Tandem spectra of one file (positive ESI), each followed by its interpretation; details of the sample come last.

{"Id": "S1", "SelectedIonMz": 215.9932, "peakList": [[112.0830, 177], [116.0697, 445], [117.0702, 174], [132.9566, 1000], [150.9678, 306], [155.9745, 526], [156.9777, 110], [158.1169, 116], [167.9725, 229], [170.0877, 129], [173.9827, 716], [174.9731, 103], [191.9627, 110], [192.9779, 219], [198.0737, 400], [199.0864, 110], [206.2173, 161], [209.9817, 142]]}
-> Reads as inorganic or metal-containing ion. This scan alone may not settle the call. Confidence 0.73. It comes off at 91 s.

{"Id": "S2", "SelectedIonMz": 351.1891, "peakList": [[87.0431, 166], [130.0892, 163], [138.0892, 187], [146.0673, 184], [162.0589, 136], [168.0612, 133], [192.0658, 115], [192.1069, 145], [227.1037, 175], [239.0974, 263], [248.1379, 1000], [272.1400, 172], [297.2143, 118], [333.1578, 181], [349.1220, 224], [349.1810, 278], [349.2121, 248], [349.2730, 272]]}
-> Tentative composition C16H28N2NaO5+. Another ion of the same compound would help confirm this. It comes off at 165 s.

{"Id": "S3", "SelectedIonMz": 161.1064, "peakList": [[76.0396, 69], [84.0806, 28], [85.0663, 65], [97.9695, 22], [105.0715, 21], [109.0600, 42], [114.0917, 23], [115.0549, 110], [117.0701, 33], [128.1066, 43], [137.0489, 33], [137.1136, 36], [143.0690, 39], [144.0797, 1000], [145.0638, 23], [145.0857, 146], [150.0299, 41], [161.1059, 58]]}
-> Likely formula C10H12N2 ([M+H]+, ion C10H13N2+). This scan alone may not settle the call. Confidence 0.92. It comes off at 119 s.
Structure candidates for C10H12N2 [M+H]+, most likely first: 0.41 Tryptamine, NCCc1c[nH]c2ccccc12 | 0.59 none of these
Fragment ions: 144.0797 C10H10N+ (loss of NH3) | 161.1059 C10H13N2+ (precursor)

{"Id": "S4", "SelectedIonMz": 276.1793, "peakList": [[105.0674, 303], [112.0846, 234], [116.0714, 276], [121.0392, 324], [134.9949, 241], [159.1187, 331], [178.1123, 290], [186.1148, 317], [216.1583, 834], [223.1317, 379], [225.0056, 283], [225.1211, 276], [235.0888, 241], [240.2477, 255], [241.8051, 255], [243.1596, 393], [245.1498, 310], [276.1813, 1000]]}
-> Precursor loses C2H4O2 to 216.1583. It comes off at 136 s.

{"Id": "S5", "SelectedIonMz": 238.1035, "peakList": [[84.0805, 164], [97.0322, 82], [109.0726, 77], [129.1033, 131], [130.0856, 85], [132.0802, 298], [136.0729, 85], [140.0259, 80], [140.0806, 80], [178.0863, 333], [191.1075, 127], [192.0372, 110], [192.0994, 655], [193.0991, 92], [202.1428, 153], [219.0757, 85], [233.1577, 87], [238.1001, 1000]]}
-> Small ions: 130.0856 C6H12NO2+, 84.0805 C5H10N+. Possible markers: 84.0805 (lysine or pipecolate immonium). It comes off at 98 s.

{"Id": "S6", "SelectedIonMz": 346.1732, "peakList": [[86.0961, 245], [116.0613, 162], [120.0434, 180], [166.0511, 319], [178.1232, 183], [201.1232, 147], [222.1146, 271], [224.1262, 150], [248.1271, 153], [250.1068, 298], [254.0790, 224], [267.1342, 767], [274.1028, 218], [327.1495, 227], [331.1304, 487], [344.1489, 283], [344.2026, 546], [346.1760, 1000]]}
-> Small ions: 86.0961 C5H12N+. Possible markers: 86.0961 (leucine or isoleucine immonium). It comes off at 140 s.

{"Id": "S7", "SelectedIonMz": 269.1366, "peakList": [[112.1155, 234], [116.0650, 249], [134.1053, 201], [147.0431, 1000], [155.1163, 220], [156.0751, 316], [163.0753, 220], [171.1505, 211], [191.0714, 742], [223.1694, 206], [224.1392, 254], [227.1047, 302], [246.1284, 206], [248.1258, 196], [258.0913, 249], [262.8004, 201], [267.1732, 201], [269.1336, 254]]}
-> Not annotated. It comes off at 152 s.

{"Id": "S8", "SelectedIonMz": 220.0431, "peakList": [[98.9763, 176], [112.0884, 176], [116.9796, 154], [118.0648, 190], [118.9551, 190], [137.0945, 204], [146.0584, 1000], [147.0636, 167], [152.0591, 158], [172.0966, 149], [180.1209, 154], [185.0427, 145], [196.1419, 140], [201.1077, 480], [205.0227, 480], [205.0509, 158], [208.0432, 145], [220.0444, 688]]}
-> Small ions: 118.0648 C8H8N+. It comes off at 148 s.

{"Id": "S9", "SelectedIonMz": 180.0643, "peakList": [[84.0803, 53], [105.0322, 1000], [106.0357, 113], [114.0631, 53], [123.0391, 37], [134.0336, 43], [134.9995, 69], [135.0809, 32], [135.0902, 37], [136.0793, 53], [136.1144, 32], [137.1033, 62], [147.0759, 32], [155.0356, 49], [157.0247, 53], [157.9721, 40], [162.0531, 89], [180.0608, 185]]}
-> Tentative composition C9H10NO3+. This spectrum alone may not be enough to confirm it. Confidence 0.70. It comes off at 127 s.
Fragment ions: 105.0322 C7H5O+ (loss of C2H5NO2) | 162.0531 C9H8NO2+ (loss of H2O)

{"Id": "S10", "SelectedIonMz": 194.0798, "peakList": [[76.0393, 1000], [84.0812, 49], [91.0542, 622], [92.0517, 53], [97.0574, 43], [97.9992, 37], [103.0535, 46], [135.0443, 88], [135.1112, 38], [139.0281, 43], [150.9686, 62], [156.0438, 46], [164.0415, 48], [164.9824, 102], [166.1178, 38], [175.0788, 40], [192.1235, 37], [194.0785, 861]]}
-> Tentatively Phenylacetylglycine, O=C(O)CNC(=O)Cc1ccccc1 or a related isomer (C10H11NO3, [M+H]+). This scan alone may not settle the call. Confidence 0.54. It comes off at 140 s.
Structure candidates for C10H11NO3 [M+H]+, most likely first: 0.38 Phenylacetylglycine, O=C(O)CNC(=O)Cc1ccccc1 | 0.62 none of these
Fragment ions: 76.0393 C2H6NO2+ | 91.0542 C7H7+ | 103.0535 C8H7+ (loss of C2H5NO3) | 194.0785 C10H12NO3+ (precursor)

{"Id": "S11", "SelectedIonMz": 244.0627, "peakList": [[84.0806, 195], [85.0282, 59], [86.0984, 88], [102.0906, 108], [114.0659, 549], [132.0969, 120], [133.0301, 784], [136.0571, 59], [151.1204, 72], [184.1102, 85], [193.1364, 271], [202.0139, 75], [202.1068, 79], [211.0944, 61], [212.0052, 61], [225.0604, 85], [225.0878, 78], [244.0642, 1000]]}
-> Small ions: 85.0282 C4H5O2+, 84.0806 C5H10N+. Possible markers: 84.0806 (lysine or pipecolate immonium). It comes off at 113 s.

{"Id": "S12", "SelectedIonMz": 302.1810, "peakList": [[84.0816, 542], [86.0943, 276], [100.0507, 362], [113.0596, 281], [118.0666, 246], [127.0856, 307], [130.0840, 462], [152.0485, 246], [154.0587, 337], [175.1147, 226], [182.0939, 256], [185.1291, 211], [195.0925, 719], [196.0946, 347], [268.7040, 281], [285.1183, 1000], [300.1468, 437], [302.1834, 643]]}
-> Unknown. It comes off at 129 s.

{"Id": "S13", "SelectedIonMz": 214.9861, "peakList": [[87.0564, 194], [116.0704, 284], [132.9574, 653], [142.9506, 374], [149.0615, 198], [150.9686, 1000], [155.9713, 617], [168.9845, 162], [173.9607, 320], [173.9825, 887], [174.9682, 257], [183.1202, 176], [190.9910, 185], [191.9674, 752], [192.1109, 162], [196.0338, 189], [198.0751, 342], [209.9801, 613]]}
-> Reads as inorganic or metal-containing ion. This scan alone may not settle the call. Confidence 0.74. It comes off at 88 s.

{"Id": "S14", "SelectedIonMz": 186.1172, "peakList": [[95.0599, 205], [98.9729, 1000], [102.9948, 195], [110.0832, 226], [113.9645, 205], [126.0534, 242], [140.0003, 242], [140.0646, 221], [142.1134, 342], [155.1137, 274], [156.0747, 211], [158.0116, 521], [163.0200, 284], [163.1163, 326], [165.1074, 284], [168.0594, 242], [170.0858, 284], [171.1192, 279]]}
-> Unassigned. It comes off at 97 s.

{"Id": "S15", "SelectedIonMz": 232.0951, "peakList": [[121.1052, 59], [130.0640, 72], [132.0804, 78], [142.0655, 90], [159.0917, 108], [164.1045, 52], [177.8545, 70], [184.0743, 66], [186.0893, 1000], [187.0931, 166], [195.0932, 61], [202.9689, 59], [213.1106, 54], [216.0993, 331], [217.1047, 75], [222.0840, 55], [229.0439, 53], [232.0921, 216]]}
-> The ion is C13H14NO3+. This scan alone may not settle the call. Confidence 0.95. It comes off at 172 s.
Structure candidates for C13H13NO3 [M+H]+, most likely first: 0.12 Pestallic acid G, CC(=CCC(=O)O)c1cc2cc(N)ccc2o1 | 0.05 (4,6-Dimethyl-2-oxo-2H-quinolin-1-yl)-acetic acid, Cc1ccc2c(c1)c(C)cc(=O)n2CC(=O)O | 0.83 none of these
Fragment ions: 130.0640 C9H8N+ | 132.0804 C9H10N+ | 184.0743 C12H10NO+ (loss of CH4O2) | 186.0893 C12H12NO+ (loss of CH2O2)

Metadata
Species: Mus musculus
MS platform: maXis
Preparation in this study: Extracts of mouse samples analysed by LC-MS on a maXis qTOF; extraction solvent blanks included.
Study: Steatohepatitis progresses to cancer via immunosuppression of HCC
Keywords: HCC, NAFLD, NASH
MassIVE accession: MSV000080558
